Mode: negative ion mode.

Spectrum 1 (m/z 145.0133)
    115.0025  100 C4H3O4-
    71.0128  67 C3H3O2-
Result: Best ion formula, uncertain: C5H5O5-. This scan alone may not settle the call. (p = 0.88) The spectrum may be mixed. RT 194 s. Collision energy 30.

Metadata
Sample origin: Mus musculus
Acquired on: Thermo Q Exactive HF-X Orbitrap
Run details: material: Liver; method: HILIC negative mode; extract: acetonitrile/methanol/water 4/4/2; genotype: wild type; treatment: fed (control); chromatography: HILIC; Merck ZIC-HILIC (2.1x100 mm, 3.5 μm)
Dataset: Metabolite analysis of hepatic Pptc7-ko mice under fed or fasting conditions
